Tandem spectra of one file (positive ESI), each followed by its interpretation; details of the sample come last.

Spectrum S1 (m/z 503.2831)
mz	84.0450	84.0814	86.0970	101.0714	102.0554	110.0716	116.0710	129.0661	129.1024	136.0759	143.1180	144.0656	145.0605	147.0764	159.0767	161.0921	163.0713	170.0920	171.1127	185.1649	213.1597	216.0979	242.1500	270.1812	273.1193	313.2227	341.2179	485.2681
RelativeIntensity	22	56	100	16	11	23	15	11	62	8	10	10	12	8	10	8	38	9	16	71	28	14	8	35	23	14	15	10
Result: Ion C21H39N6O8+, likely [M+H]+ of C21H38N6O8; structure open. Class: Polypeptides. This scan alone may not settle the call. RT 2.0 min.
Peak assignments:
84.0450: C4H6NO+
84.0814: C5H10N+
86.0970: C5H12N+
101.0714: C4H9N2O+
102.0554: C4H8NO2+
110.0716: C5H8N3+
116.0710: C5H10NO2+
129.0661: C5H9N2O2+
129.1024: C6H13N2O+
136.0759: C8H10NO+
143.1180: C7H15N2O+
144.0656: C6H10NO3+
145.0605: C5H9N2O3+
147.0764: C5H11N2O3+
159.0767: C6H11N2O3+
161.0921: C6H13N2O3+
163.0713: C5H11N2O4+
170.0920: C7H12N3O2+
171.1127: C8H15N2O2+
185.1649: C10H21N2O+
213.1597: C11H21N2O2+
216.0979: C8H14N3O4+
242.1500: C11H20N3O3+
270.1812: C13H24N3O3+
273.1193: C10H17N4O5+
313.2227: C15H29N4O3+

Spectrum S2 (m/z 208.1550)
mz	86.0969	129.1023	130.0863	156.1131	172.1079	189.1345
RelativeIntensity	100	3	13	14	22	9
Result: Tentative formulas, best first: C9H22NO4+ 0.30. Small ions: 86.0969 C5H12N+. Often a marker: 86.0969 (leucine or isoleucine immonium); isomers are possible. RT 2.4 min.

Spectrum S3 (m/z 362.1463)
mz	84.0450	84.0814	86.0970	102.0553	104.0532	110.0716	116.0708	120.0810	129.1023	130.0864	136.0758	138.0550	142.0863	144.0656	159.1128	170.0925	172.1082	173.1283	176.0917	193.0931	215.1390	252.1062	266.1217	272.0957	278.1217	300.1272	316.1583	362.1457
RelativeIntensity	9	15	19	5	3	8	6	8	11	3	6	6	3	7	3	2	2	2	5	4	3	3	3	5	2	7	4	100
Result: Small ions: 173.1283 C8H17N2O2+, 172.1082 C7H14N3O2+, 170.0925 C7H12N3O2+, 159.1128 C7H15N2O2+, 144.0656 C6H10NO3+, 142.0863 C7H12NO2+, 138.0550 C7H8NO2+, 136.0758 C8H10NO+, 130.0864 C6H12NO2+, 129.1023 C6H13N2O+, 116.0708 C5H10NO2+, 110.0716 C5H8N3+, 102.0553 C4H8NO2+, 86.0970 C5H12N+, 84.0814 C5H10N+, 84.0450 C4H6NO+. Often a marker: 136.0758 (tyrosine immonium), 110.0716 (histidine immonium), 86.0970 (leucine or isoleucine immonium); isomers are possible. RT 2.6 min.

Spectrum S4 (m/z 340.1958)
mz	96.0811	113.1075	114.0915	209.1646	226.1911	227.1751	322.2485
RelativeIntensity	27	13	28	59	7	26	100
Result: Ion formula probably C17H27N2O5+. What was isolated is the M+1 isotope of that ion. RT 3.7 min.

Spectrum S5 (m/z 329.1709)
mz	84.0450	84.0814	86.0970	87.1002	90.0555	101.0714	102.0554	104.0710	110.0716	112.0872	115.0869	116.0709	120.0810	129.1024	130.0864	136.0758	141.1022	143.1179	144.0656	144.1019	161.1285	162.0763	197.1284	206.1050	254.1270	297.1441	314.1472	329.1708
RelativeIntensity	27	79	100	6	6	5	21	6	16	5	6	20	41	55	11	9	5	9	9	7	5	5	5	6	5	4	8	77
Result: Tentative formulas, best first: C15H25N2O6+ 0.59. The first would be C15H24N2O6 as [M+H]+. If C15H25N2O6+: fragment formulas: 297.1441 C14H21N2O5+, 197.1284 C10H17N2O2+, 162.0763 C6H12NO4+, 161.1285 C7H17N2O2+, 144.1019 C7H14NO2+, 144.0656 C6H10NO3+, 143.1179 C7H15N2O+, 141.1022 C7H13N2O+, 136.0758 C8H10NO+, 130.0864 C6H12NO2+, 129.1024 C6H13N2O+, 116.0709 C5H10NO2+, 115.0869 C5H11N2O+, 104.0710 C4H10NO2+, 102.0554 C4H8NO2+, 101.0714 C4H9N2O+, 90.0555 C3H8NO2+, 86.0970 C5H12N+, 84.0814 C5H10N+, 84.0450 C4H6NO+. RT 2.6 min.

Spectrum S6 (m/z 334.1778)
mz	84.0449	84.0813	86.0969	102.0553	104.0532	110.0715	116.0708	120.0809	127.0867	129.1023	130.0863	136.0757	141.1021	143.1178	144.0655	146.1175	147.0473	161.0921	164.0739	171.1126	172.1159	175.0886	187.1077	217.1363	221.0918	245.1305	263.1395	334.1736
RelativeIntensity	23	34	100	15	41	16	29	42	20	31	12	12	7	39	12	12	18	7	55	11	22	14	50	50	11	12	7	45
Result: Small ions: 171.1126 C8H15N2O2+, 161.0921 C6H13N2O3+, 146.1175 C7H16NO2+, 144.0655 C6H10NO3+, 143.1178 C7H15N2O+, 141.1021 C7H13N2O+, 136.0757 C8H10NO+, 130.0863 C6H12NO2+, 129.1023 C6H13N2O+, 127.0867 C6H11N2O+, 116.0708 C5H10NO2+, 110.0715 C5H8N3+, 102.0553 C4H8NO2+, 86.0969 C5H12N+, 84.0813 C5H10N+, 84.0449 C4H6NO+. Often a marker: 110.0715 (histidine immonium), 86.0969 (leucine or isoleucine immonium), 84.0813 (lysine or pipecolate immonium); isomers are possible. RT 3.3 min.

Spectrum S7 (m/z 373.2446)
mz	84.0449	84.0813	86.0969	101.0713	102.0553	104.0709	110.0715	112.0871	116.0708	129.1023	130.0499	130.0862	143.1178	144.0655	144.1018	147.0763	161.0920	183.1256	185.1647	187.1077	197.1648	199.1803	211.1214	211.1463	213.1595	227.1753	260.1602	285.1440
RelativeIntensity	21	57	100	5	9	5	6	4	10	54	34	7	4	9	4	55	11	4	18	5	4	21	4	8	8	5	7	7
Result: Tentatively Ile-Ile-Gln, CCC(C)C(N)C(=O)NC(C(=O)NC(CCC(N)=O)C(=O)O)C(C)CC or a related isomer (C17H32N4O5, [M+H]+). RT 2.2 min.
Structure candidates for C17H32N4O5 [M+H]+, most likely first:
Ile-Ile-Gln, CCC(C)C(N)C(=O)NC(C(=O)NC(CCC(N)=O)C(=O)O)C(C)CC 0.16
Ile-Leu-Gln, CCC(C)C(N)C(=O)NC(CC(C)C)C(=O)NC(CCC(N)=O)C(=O)O 0.05
Leu-Ile-Gln, CCC(C)C(NC(=O)C(N)CC(C)C)C(=O)NC(CCC(N)=O)C(=O)O 0.04
Leu-Leu-Gln, CC(C)CC(N)C(=O)NC(CC(C)C)C(=O)NC(CCC(N)=O)C(=O)O 0.04
none of these 0.71
Peak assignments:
84.0449: C4H6NO+
84.0813: C5H10N+
86.0969: C5H12N+
101.0713: C4H9N2O+
102.0553: C4H8NO2+
104.0709: C4H10NO2+
110.0715: C5H8N3+
112.0871: C5H10N3+
116.0708: C5H10NO2+
129.1023: C6H13N2O+
130.0499: C5H8NO3+
130.0862: C6H12NO2+
143.1178: C7H15N2O+
144.0655: C6H10NO3+
147.0763: C5H11N2O3+
161.0920: C6H13N2O3+
185.1647: C10H21N2O+
187.1077: C8H15N2O3+
197.1648: C11H21N2O+
199.1803: C11H23N2O+
213.1595: C11H21N2O2+
227.1753: C12H23N2O2+
260.1602: C11H22N3O4+
285.1440: C13H21N2O5+ loss of C4H12N2

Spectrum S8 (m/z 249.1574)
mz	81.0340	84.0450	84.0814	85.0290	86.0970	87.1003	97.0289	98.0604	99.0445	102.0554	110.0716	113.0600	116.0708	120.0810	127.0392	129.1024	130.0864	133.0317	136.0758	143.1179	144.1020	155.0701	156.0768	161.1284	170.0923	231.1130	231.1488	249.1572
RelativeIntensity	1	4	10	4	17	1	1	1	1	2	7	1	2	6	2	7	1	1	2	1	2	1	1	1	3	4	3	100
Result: Ion C12H22N2NaO2+, likely [M+Na]+ of C12H22N2O2; structure open. Another ion of the same compound would help confirm this. RT 2.2 min.
Peak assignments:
81.0340: C5H5O+
84.0450: C4H6NO+
84.0814: C5H10N+
85.0290: C4H5O2+
86.0970: C5H12N+
97.0289: C5H5O2+
98.0604: C5H8NO+
99.0445: C5H7O2+
102.0554: C4H8NO2+
113.0600: C6H9O2+
116.0708: C5H10NO2+
129.1024: C6H13N2O+
130.0864: C6H12NO2+
136.0758: C8H10NO+
143.1179: C7H15N2O+
144.1020: C7H14NO2+
161.1284: C7H17N2O2+ loss of C5H5Na
249.1572: C12H22N2NaO2+ (precursor)

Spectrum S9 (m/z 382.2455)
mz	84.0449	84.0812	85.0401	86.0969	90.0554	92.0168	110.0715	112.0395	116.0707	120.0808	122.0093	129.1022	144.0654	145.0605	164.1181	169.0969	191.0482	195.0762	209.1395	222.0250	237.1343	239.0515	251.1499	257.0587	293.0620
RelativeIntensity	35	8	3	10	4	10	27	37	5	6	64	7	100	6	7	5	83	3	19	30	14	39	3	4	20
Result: Small ions: 164.1181 C9H14N3+, 145.0605 C5H9N2O3+, 144.0654 C6H10NO3+, 129.1022 C6H13N2O+, 112.0395 C5H6NO2+, 110.0715 C5H8N3+, 86.0969 C5H12N+, 84.0812 C5H10N+, 84.0449 C4H6NO+. Often a marker: 110.0715 (histidine immonium), 84.0449 (glutamate or glutamine fragment); isomers are possible. RT 2.9 min.

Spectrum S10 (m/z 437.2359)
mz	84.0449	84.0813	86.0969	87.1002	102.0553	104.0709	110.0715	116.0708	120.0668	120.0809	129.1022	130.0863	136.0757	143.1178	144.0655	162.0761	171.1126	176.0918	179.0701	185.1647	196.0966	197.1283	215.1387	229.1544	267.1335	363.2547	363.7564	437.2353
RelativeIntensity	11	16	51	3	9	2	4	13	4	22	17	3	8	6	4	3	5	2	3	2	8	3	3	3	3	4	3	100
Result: Small ions: 171.1126 C8H15N2O2+, 162.0761 C6H12NO4+, 144.0655 C6H10NO3+, 143.1178 C7H15N2O+, 136.0757 C8H10NO+, 130.0863 C6H12NO2+, 129.1022 C6H13N2O+, 116.0708 C5H10NO2+, 110.0715 C5H8N3+, 102.0553 C4H8NO2+, 86.0969 C5H12N+, 84.0813 C5H10N+, 84.0449 C4H6NO+. Often a marker: 136.0757 (tyrosine immonium), 86.0969 (leucine or isoleucine immonium), 84.0813 (lysine or pipecolate immonium); isomers are possible. RT 3.6 min.

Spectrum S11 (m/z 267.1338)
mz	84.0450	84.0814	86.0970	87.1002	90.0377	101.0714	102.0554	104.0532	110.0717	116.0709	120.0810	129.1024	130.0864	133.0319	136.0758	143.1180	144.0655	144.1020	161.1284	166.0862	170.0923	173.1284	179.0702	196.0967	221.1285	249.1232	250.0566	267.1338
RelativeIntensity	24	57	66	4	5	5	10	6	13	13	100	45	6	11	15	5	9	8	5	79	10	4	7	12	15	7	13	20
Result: [M+H]+ of C13H18N2O4; probably H-Thr-Phe-OH, CC(O)C(N)C(=O)NC(Cc1ccccc1)C(=O)O or a near isomer. Class: Carboxylic acids and derivatives. RT 2.2 min.
Structure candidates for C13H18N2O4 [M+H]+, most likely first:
H-Thr-Phe-OH, CC(O)C(N)C(=O)NC(Cc1ccccc1)C(=O)O 0.28
none of these 0.72
Peak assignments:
84.0450: C4H6NO+
84.0814: C5H10N+
86.0970: C5H12N+
101.0714: C4H9N2O+
102.0554: C4H8NO2+
116.0709: C5H10NO2+
129.1024: C6H13N2O+
130.0864: C6H12NO2+
136.0758: C8H10NO+
143.1180: C7H15N2O+
144.0655: C6H10NO3+
144.1020: C7H14NO2+
166.0862: C9H12NO2+
179.0702: C10H11O3+ loss of C3H8N2O
196.0967: C10H14NO3+ loss of C3H5NO
221.1285: C12H17N2O2+ loss of CH2O2
249.1232: C13H17N2O3+ loss of H2O
267.1338: C13H19N2O4+ (precursor)

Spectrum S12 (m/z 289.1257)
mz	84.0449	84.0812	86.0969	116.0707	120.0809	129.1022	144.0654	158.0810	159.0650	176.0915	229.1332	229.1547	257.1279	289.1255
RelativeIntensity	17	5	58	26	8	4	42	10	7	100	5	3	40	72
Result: Small ions: 158.0810 C7H12NO3+, 144.0654 C6H10NO3+, 116.0707 C5H10NO2+, 86.0969 C5H12N+, 84.0812 C5H10N+, 84.0449 C4H6NO+. Often a marker: 86.0969 (leucine or isoleucine immonium), 84.0449 (glutamate or glutamine fragment); isomers are possible. RT 3.3 min.

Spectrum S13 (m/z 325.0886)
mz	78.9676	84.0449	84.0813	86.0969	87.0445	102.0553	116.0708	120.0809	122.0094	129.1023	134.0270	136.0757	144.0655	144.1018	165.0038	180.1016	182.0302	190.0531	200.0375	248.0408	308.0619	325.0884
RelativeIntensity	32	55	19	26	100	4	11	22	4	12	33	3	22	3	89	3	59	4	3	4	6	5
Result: Ion C11H21N2O5S2+, likely [M+H]+ of C11H20N2O5S2; structure open. Class: Carboxylic acids and derivatives. RT 3.5 min.
Peak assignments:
78.9676: CH3S2+
84.0449: C4H6NO+
84.0813: C5H10N+
86.0969: C5H12N+
87.0445: C4H7O2+
102.0553: C4H8NO2+
116.0708: C5H10NO2+
122.0094: C3H8NS2+
129.1023: C6H13N2O+
134.0270: C4H8NO2S+
144.0655: C6H10NO3+
165.0038: C5H9O2S2+
182.0302: C5H12NO2S2+
308.0619: C11H18NO5S2+ loss of NH3
325.0884: C11H21N2O5S2+ (precursor)

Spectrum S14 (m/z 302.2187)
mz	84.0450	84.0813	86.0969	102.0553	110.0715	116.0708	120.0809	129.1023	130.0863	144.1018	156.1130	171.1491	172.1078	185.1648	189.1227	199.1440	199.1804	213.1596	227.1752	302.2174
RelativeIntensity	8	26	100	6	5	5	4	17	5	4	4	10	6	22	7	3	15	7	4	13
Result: Ion C13H28N5O3+, likely [M+H]+ of C13H27N5O3; structure open. Class: Carboxylic acids and derivatives. RT 2.4 min.
Peak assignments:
84.0450: C4H6NO+
84.0813: C5H10N+
86.0969: C5H12N+
102.0553: C4H8NO2+
110.0715: C5H8N3+
116.0708: C5H10NO2+
129.1023: C6H13N2O+
130.0863: C6H12NO2+
171.1491: C9H19N2O+
172.1078: C7H14N3O2+
185.1648: C10H21N2O+
189.1227: C8H17N2O3+
199.1804: C11H23N2O+
213.1596: C11H21N2O2+ loss of C2H7N3O
302.2174: C13H28N5O3+ (precursor)

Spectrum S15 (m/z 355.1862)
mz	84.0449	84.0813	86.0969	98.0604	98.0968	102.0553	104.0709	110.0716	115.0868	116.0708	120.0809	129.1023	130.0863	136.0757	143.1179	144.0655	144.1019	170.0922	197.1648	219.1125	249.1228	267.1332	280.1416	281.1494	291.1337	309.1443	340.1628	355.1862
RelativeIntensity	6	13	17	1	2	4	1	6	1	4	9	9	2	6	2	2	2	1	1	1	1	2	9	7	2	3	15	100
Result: Tentative formulas, best first: C17H27N2O6+ 0.70. If C17H27N2O6+: fragment formulas: 309.1443 C15H21N2O5+, 291.1337 C15H19N2O4+, 281.1494 C14H21N2O4+, 267.1332 C13H19N2O4+, 249.1228 C13H17N2O3+, 219.1125 C12H15N2O2+, 197.1648 C11H21N2O+, 144.1019 C7H14NO2+, 144.0655 C6H10NO3+, 143.1179 C7H15N2O+, 136.0757 C8H10NO+, 130.0863 C6H12NO2+, 129.1023 C6H13N2O+, 116.0708 C5H10NO2+, 115.0868 C5H11N2O+, 104.0709 C4H10NO2+, 102.0553 C4H8NO2+, 98.0968 C6H12N+, 98.0604 C5H8NO+, 86.0969 C5H12N+, 84.0813 C5H10N+, 84.0449 C4H6NO+. Mass differences fit C2H6O to 309.1443. RT 3.0 min.

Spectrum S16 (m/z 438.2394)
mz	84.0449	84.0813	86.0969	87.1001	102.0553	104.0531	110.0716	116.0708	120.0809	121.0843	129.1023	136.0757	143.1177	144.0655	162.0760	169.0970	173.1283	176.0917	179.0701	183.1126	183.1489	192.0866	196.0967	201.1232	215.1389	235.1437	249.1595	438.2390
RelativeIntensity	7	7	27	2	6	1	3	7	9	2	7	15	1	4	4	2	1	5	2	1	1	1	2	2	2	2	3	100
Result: Tentative formulas, best first: C25H32N3O4+ 0.14. Small ions: 169.0970 C8H13N2O2+, 144.0655 C6H10NO3+, 136.0757 C8H10NO+, 129.1023 C6H13N2O+, 116.0708 C5H10NO2+, 110.0716 C5H8N3+, 102.0553 C4H8NO2+, 86.0969 C5H12N+, 84.0813 C5H10N+, 84.0449 C4H6NO+. Often a marker: 136.0757 (tyrosine immonium), 86.0969 (leucine or isoleucine immonium), 84.0813 (lysine or pipecolate immonium); isomers are possible. RT 3.8 min.

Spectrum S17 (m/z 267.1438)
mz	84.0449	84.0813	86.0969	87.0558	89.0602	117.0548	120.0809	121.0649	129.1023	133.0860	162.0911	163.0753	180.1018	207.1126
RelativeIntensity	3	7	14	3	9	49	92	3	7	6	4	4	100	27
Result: Small ions: 133.0860 C6H13O3+, 129.1023 C6H13N2O+, 117.0548 C5H9O3+, 89.0602 C4H9O2+, 86.0969 C5H12N+, 84.0813 C5H10N+. RT 3.3 min.

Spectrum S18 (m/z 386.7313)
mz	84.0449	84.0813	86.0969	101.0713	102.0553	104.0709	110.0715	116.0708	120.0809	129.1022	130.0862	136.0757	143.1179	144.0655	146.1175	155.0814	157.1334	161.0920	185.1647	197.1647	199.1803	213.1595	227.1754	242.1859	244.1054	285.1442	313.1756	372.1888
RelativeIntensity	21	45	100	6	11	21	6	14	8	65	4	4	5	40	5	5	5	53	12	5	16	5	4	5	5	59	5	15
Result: Small ions: 161.0920 C6H13N2O3+, 146.1175 C7H16NO2+, 144.0655 C6H10NO3+, 129.1022 C6H13N2O+, 116.0708 C5H10NO2+, 110.0715 C5H8N3+, 104.0709 C4H10NO2+, 102.0553 C4H8NO2+, 101.0713 C4H9N2O+, 86.0969 C5H12N+, 84.0813 C5H10N+, 84.0449 C4H6NO+. Often a marker: 86.0969 (leucine or isoleucine immonium), 84.0813 (lysine or pipecolate immonium), 84.0449 (glutamate or glutamine fragment); isomers are possible. RT 3.3 min.

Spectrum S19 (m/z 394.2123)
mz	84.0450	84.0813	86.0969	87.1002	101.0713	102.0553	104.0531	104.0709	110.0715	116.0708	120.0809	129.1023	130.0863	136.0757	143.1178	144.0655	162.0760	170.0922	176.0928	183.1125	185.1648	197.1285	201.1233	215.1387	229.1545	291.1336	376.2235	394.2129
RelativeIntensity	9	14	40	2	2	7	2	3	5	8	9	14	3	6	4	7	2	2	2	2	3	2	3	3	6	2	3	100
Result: Tentative formulas, best first: C23H28N3O3+ 0.80. The first would be C23H27N3O3 as [M+H]+. If C23H28N3O3+: fragment formulas: 229.1545 C11H21N2O3+, 215.1387 C10H19N2O3+, 201.1233 C9H17N2O3+, 197.1285 C10H17N2O2+, 185.1648 C10H21N2O+, 183.1125 C9H15N2O2+, 170.0922 C7H12N3O2+, 144.0655 C6H10NO3+, 143.1178 C7H15N2O+, 136.0757 C8H10NO+, 130.0863 C6H12NO2+, 129.1023 C6H13N2O+, 116.0708 C5H10NO2+, 110.0715 C5H8N3+, 104.0709 C4H10NO2+, 102.0553 C4H8NO2+, 101.0713 C4H9N2O+, 86.0969 C5H12N+, 84.0813 C5H10N+, 84.0450 C4H6NO+. RT 3.5 min.

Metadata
Source given for the study: Lingulodinium
Acquired on: Q Exactive
Material: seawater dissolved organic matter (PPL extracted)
Setting: coastal pier, red tide bloom
Method: positive mode
Dataset: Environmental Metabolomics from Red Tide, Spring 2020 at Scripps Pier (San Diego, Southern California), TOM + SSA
